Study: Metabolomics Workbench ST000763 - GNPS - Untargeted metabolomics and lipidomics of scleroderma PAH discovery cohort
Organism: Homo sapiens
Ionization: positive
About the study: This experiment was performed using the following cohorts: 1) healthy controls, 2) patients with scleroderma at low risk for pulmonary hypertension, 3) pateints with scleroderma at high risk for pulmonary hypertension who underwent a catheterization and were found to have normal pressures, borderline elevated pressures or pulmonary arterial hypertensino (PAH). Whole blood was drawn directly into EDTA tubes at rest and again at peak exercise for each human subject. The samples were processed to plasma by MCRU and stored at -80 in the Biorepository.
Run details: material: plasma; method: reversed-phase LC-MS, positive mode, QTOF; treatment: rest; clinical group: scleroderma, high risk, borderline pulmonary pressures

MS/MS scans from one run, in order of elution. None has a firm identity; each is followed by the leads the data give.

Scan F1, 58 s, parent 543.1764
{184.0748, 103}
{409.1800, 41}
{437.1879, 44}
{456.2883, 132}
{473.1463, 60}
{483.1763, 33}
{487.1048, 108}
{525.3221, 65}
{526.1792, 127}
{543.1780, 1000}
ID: No formula scored well. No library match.

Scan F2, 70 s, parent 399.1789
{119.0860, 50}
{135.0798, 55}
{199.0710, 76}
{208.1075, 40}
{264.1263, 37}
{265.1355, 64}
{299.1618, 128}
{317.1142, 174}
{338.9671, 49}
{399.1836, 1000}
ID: Low-mass fragments fit 119.0860 C9H11+. No formula scored well. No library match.

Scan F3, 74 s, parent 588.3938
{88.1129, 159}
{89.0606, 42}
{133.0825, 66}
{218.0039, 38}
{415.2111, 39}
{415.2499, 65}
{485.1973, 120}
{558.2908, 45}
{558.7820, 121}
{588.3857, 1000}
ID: Low-mass fragments fit 89.0606 C4H9O2+, 88.1129 C5H14N+. No formula scored well. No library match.

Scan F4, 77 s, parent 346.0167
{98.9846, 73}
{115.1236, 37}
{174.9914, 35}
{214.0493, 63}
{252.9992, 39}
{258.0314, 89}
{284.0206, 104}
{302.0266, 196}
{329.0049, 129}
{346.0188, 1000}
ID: Reads as metal adduct ion.

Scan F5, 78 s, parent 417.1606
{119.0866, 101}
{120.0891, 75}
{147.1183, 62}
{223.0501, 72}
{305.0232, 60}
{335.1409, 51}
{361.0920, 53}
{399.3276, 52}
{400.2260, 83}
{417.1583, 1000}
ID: Low-mass fragments fit 119.0866 C9H11+. No formula scored well. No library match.

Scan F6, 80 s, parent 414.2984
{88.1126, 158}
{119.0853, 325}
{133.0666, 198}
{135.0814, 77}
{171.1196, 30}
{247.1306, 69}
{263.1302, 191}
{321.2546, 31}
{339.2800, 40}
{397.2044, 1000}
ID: Low-mass fragments fit 135.0814 C9H11O+, 119.0853 C9H11+, 88.1126 C5H14N+. No formula scored well. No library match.

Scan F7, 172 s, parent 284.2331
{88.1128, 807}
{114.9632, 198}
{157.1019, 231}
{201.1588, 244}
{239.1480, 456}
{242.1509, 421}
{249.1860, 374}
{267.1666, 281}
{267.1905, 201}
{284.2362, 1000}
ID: Low-mass fragments fit 88.1128 C5H14N+. No formula scored well. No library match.

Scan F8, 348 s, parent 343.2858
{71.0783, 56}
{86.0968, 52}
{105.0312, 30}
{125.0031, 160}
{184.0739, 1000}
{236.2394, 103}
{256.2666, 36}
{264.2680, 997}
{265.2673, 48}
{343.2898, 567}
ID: Low-mass fragments fit 86.0968 C5H12N+. Ranked ion formulas (unconfirmed): C21H35N4+ (54% of fragment height). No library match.

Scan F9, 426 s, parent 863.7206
{184.0729, 174} C5H15NO4P+
{385.2733, 119}
{392.2912, 53} C20H43NO4P+
{598.5587, 38}
{635.5447, 43}
{722.5389, 86}
{762.6012, 1000} C42H85NO8P+
{763.6156, 37}
{776.5570, 463}
{781.6200, 287}
ID: Tentative composition C48H100N2O8P+.

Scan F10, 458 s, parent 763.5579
{101.1041, 74}
{101.1118, 95}
{184.0731, 1000} C5H15NO4P+
{185.0820, 104} C9H13O4+
{622.5875, 192}
ID: Likely the lipid PC 32:2;O (C40H76NO9P, [M+NH4]+).

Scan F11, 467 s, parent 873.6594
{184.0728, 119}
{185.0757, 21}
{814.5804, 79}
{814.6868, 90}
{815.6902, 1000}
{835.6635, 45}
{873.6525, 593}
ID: Tentative composition C50H92NNaO7P+. What was isolated is the M+1 isotope of that ion.

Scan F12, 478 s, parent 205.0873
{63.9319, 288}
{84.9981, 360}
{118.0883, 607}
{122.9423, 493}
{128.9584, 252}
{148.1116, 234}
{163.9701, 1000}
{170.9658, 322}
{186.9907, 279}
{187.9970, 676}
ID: No formula scored well. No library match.

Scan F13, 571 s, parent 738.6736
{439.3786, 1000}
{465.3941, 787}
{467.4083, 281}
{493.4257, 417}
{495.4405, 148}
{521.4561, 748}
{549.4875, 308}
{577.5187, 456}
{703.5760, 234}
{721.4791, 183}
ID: Ranked ion formulas (unconfirmed): C44H88N3O5+ (75% of fragment height). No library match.

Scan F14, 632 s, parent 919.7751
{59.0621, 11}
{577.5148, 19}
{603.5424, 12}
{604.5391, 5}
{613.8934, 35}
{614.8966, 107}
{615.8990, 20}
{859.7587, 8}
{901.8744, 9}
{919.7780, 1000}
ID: Ion formula C58H104NaO6+; adduct and structure open. This ion alone may not settle the call.

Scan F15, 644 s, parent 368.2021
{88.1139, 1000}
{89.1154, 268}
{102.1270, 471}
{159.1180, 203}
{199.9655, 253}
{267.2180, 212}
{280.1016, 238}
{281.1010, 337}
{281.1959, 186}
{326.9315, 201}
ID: Low-mass fragments fit 159.1180 C12H15+, 102.1270 C6H16N+. No formula scored well. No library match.

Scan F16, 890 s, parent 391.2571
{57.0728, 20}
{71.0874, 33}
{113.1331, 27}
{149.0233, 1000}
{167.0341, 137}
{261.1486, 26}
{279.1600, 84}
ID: Ranked ion formulas (unconfirmed): C22H35N2O4+ (87% of fragment height). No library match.

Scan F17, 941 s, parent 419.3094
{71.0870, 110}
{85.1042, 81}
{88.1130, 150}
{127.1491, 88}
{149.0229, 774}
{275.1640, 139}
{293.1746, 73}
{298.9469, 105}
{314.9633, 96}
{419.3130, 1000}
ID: Low-mass fragments fit 127.1491 C9H19+, 88.1130 C5H14N+. No formula scored well. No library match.

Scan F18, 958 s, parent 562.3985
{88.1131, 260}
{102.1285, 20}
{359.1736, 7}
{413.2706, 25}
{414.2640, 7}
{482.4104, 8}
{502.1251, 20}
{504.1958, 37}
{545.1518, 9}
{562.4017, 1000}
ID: Low-mass fragments fit 102.1285 C6H16N+, 88.1131 C5H14N+. No formula scored well. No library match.
